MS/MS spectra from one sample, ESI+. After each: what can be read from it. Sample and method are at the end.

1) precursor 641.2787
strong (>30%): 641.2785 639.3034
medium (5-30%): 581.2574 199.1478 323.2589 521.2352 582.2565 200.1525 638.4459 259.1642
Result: Losses from the precursor: C2H4O2 to 581.2574. No confident formula. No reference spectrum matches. Elutes at 5.4 min.

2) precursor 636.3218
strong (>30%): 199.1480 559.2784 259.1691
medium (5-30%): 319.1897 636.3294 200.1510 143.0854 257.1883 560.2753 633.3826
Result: Fragments with one fitting formula: 143.0854 C11H11+. No confident formula. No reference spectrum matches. Elutes at 5.4 min.

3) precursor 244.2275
strong (>30%): 244.2264 [precursor] 202.2154 [C12H28NO+]
medium (5-30%): 184.2072 226.2124 185.2117 203.2185
weak (<5%): 227.1959 87.0437 [C4H7O2+] 225.1282 193.7764
Result: Ion C14H30NO2+, likely [M+H]+ of C14H29NO2; structure open. A better scan would help confirm this. Elutes at 5.4 min.
Candidates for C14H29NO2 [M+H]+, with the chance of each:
N-lauroylethanolamine, CCCCCCCCCCCC(=O)NCCO: 15%
not listed: 85%

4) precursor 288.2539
strong (>30%): 226.2155 [C14H28NO+]
medium (5-30%): 288.2542 [precursor] 227.2188 246.2437 [C14H32NO2+]
weak (<5%): 86.0591 [C4H8NO+] 106.0837 184.2015 228.2265 187.0749 147.1225
Result: Tentative composition C16H34NO3+. A better scan would help confirm this. Elutes at 5.4 min.

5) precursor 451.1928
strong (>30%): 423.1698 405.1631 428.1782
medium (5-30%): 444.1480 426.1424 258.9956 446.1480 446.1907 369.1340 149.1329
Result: Fragments with one fitting formula: 149.1329 C11H17+. No confident formula. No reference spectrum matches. Elutes at 5.4 min.

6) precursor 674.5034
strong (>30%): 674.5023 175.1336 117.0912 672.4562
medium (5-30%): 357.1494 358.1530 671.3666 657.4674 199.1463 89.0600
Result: Composition C33H72NO12+; not identified further. A better scan would help confirm this. Elutes at 5.4 min.

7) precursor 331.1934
strong (>30%): 87.0429 [C4H7O2+] 149.1322 [C11H17+]
medium (5-30%): 121.1024 329.1981 93.0678 329.2291 226.2075 229.1020 112.9691 [C4HO2S+] 83.0825
Result: Tentative composition C17H31O4S+. A better scan would help confirm this. Elutes at 5.5 min.

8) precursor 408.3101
strong (>30%): 355.2621 [C24H35O2+] 373.2717 [C24H37O3+] 408.3101 [precursor] 337.2558
medium (5-30%): 356.2641 357.2784 149.1313 [C11H17+] 374.2783 405.1633 329.1947
Result: Composition C24H42NO4+; not identified further. A better scan would help confirm this. Elutes at 5.5 min.
Candidates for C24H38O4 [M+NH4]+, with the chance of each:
3a,7k-chenodeoxy-cholic-acid, CC(CCC(=O)O)C1CCC2C3C(=O)CC4CC(O)CCC4(C)C3CCC12C: 30%
7alpha-hydroxy-3-oxo-5beta-cholan-24-oate, CC(CCC(=O)O)C1CCC2C3C(O)CC4CC(=O)CCC4(C)C3CCC12C: 15%
CC(CCC(=O)O)C1CCC2C3CC(=O)C4CC(O)CCC4(C)C3CCC12C: 3%
not listed: 52%

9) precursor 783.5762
strong (>30%): 357.2794 [C24H37O2+] 355.2631 [C24H35O2+] 373.2740 [C24H37O3+]
medium (5-30%): 337.2524 [C24H33O+] 358.2837 356.2671 374.2751 375.2887 [C24H39O3+] 783.5808 [precursor] 339.2688 [C24H35O+]
Result: Tentatively CC(CCC(=O)O)C1CCC2C3C(O)CC4CC(OC(=O)CCC(C)C5CCC6C7C(O)CC8CC(O)CCC8(C)C7CC(O)C56C)CCC4(C)C3CCC12C or a related isomer (C48H78O8, [M+H]+). Elutes at 5.5 min.
Candidates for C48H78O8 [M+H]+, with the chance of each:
CC(CCC(=O)O)C1CCC2C3C(O)CC4CC(OC(=O)CCC(C)C5CCC6C7C(O)CC8CC(O)CCC8(C)C7CC(O)C56C)CCC4(C)C3CCC12C: 38%
CC(CCC(=O)OC1CCC2(C)C(C1)CC(O)C1C2CC(O)C2(C)C(C(C)CCC(=O)O)CCC12)C1CCC2C3CCC4CC(O)CCC4(C)C3CC(O)C12C: 10%
CC(CCC(=O)OC1CCC2(C)C(C1)CC(O)C1C2CC(O)C2(C)C(C(C)CCC(=O)O)CCC12)C1CCC2C3C(O)CC4CC(O)CCC4(C)C3CCC12C: 7%
not listed: 45%

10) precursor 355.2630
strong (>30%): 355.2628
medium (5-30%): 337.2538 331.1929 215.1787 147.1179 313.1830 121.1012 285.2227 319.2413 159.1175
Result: Composition C24H35O2+; not identified further. A better scan would help confirm this. Elutes at 5.5 min.

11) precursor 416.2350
strong (>30%): 175.1480 [C13H19+]
medium (5-30%): 416.2315 [precursor] 119.0840 176.1511 133.1013 [C10H13+] 81.0685 105.0687 [C8H9+] 107.0856 [C8H11+] 147.1184
weak (<5%): 95.0883
Result: [M+H]+ of C23H33N3O2S; best candidate, uncertain: Cc1cc(C(C)(C)C)cc(C)c1CN1CCN(c2ccc(S(N)(=O)=O)cc2)CC1. Elutes at 5.6 min.
Candidates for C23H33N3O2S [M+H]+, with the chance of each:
Cc1cc(C(C)(C)C)cc(C)c1CN1CCN(c2ccc(S(N)(=O)=O)cc2)CC1: 51%
not listed: 49%

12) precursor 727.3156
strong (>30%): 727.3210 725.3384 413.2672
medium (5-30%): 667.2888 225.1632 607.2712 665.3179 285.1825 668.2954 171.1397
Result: No confident formula. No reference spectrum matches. Elutes at 5.6 min.

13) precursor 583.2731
strong (>30%): 583.2728 [precursor] 581.2933
medium (5-30%): 523.2522 171.1375 [C10H19O2+] 521.2742 [C26H42NaO9+] 261.1857 [C17H25O2+] 463.2308 461.2447 131.0830 524.2562
Result: Tentative composition C27H44NaO12+. A better scan would help confirm this. Elutes at 5.6 min.

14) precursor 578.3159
strong (>30%): 201.1637 [C15H21+] 501.2697 [C25H41O10+] 159.1174 [C12H15+] 321.2055 [C19H29O4+] 441.2473 [C23H37O8+] 381.2263 [C21H33O6+] 439.2744 499.2905 [C26H43O9+]
medium (5-30%): 145.1028 578.3123 [precursor]
Result: Tentative composition C27H48NO12+. Elutes at 5.6 min.

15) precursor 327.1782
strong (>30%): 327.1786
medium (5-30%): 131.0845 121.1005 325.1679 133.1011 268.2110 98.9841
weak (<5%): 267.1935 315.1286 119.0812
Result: Fragments with one fitting formula: 133.1011 C10H13+, 131.0845 C10H11+, 121.1005 C9H13+, 119.0812 C4H11N2O2+. No confident formula. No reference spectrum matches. Elutes at 5.6 min.

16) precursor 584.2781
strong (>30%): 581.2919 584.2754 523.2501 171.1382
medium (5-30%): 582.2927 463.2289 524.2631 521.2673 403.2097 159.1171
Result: Tentative composition C27H44NaO12+. What was isolated is the M+1 isotope of that ion. Elutes at 5.6 min.

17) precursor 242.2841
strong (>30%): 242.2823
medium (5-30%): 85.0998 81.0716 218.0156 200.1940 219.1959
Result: Tentative composition C16H36N+. A better scan would help confirm this. Elutes at 5.6 min.

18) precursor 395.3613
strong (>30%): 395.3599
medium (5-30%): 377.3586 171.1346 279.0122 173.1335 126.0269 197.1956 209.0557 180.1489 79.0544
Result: Tentative composition C24H47N2O2+. A better scan would help confirm this. Elutes at 5.6 min.

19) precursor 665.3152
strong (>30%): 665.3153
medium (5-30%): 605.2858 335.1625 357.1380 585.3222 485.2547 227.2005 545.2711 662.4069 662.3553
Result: Tentative composition C32H50NaO13+. A better scan would help confirm this. Elutes at 5.6 min.

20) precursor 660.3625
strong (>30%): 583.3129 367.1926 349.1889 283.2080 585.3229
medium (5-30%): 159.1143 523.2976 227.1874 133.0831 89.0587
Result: Fragments with one fitting formula: 89.0587 C4H9O2+. No confident formula. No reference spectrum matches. Elutes at 5.6 min.

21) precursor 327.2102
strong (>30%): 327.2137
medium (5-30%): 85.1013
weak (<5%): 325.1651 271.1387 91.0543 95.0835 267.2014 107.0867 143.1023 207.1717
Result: Fragments with one fitting formula: 91.0543 C7H7+, 85.1013 C6H13+. No confident formula. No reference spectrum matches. Elutes at 5.7 min.

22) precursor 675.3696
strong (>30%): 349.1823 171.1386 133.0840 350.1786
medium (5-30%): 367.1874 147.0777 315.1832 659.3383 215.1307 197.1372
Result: Fragments with one fitting formula: 171.1386 C10H19O2+. No confident formula. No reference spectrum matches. Elutes at 5.7 min.

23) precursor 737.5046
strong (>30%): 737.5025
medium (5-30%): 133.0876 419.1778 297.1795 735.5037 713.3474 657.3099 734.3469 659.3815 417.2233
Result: Tentative composition C36H74NaO13+. Another ion of the same compound would help confirm this. Some main peaks are unassigned, so the spectrum may be mixed. Elutes at 5.7 min.

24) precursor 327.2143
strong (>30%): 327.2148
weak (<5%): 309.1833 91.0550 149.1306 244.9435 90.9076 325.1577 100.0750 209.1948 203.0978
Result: Composition C16H32NaO5+; not identified further. Another ion of the same compound would help confirm this. Elutes at 5.7 min.

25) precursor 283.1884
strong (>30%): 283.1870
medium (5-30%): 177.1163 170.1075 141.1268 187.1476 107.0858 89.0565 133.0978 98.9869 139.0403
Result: Tentative composition C14H28NaO4+. A better scan would help confirm this. Elutes at 5.7 min.

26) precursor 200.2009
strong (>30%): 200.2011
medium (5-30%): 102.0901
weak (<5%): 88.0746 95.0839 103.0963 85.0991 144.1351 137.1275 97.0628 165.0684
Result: Ion C12H26NO+, likely [M+H]+ of C12H25NO; structure open. Elutes at 5.7 min.

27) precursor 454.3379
strong (>30%): 199.1692 [C12H23O2+ (piece *CCOC(=O)CCCCCCCCC)]
medium (5-30%): 437.3107 [C22H45O8+] 200.1723 454.3380 [precursor] 438.3130
weak (<5%): 133.0849 89.0586 177.1119
Result: [M+NH4]+ of C22H44O8, probably CCCCCCCCCC(=O)OCCOCCOCCOCCOCCOCCO. Elutes at 5.7 min.
Candidates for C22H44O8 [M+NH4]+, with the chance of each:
CCCCCCCCCC(=O)OCCOCCOCCOCCOCCOCCO: 77%
not listed: 23%

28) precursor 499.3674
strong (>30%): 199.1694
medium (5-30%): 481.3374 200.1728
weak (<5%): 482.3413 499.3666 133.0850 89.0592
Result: Tentative composition C24H52NO9+. What was isolated is the M+1 isotope of that ion. Elutes at 5.7 min.

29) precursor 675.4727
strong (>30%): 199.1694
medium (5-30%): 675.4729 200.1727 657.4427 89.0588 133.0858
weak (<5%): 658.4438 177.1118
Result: Tentative composition C32H68NO13+. What was isolated is the M+1 isotope of that ion. Elutes at 5.7 min.

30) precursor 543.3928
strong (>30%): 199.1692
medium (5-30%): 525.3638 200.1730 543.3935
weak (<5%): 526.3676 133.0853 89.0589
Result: [M+NH4]+ of C26H52O10; best candidate, uncertain: CCCCCCCCCC(=O)OCCOCCOCCOCCOCCOCCOCCOCCO. What was isolated is the M+1 isotope of that ion. Elutes at 5.7 min.

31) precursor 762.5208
strong (>30%): 762.5217 [precursor] 199.1691 [C12H23O2+ (piece *CCOC(=O)CCCCCCCCC)]
medium (5-30%): 200.1724 745.4957 [C36H73O15+] 133.0865 [C6H13O3+ (piece *CCOCCOCCO)] 89.0585
weak (<5%): 746.4990 177.1121
Result: [M+NH4]+ of C36H72O15, probably CCCCCCCCCC(=O)OCCOCCOCCOCCOCCOCCOCCOCCOCCOCCOCCOCCOCCO. Elutes at 5.8 min.
Candidates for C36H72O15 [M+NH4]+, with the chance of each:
CCCCCCCCCC(=O)OCCOCCOCCOCCOCCOCCOCCOCCOCCOCCOCCOCCOCCO: 73%
not listed: 27%

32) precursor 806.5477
strong (>30%): 199.1694 [C12H23O2+ (piece *CCOC(=O)CCCCCCCCC)] 806.5489 [precursor]
medium (5-30%): 200.1735 133.0858 [C6H13O3+ (piece *CCOCCOCCO)] 789.5222 [C38H77O16+] 89.0578
weak (<5%): 177.1119 790.5319
Result: [M+NH4]+ of C38H76O16, probably CCCCCCCCCC(=O)OCCOCCOCCOCCOCCOCCOCCOCCOCCOCCOCCOCCOCCOCCO. Class: Fatty Acyls. Elutes at 5.8 min.
Candidates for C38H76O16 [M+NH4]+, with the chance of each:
CCCCCCCCCC(=O)OCCOCCOCCOCCOCCOCCOCCOCCOCCOCCOCCOCCOCCOCCO: 71%
not listed: 29%

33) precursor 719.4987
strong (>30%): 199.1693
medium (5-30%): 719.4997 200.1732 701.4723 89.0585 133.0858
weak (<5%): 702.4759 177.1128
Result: [M+NH4]+ of C34H68O14; best candidate, uncertain: CCCCCCCCCC(=O)OCCOCCOCCOCCOCCOCCOCCOCCOCCOCCOCCOCCO. Class: Fatty Acyls. What was isolated is the M+1 isotope of that ion. Elutes at 5.8 min.

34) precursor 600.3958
strong (>30%): 199.1698 [C12H23O2+] 600.3970 [precursor]
medium (5-30%): 200.1721 103.0372 583.3661 [C28H55O12+] 133.0845
weak (<5%): 299.2050 201.1740 87.0418 257.1811
Result: Tentative composition C28H58NO12+. A better scan would help confirm this. Elutes at 5.8 min.

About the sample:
Organism: Homo sapiens
MS platform: maXis
Study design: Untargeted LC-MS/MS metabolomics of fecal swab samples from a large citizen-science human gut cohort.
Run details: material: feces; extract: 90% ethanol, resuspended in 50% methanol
Study: AmericanGut3K dataset
Repository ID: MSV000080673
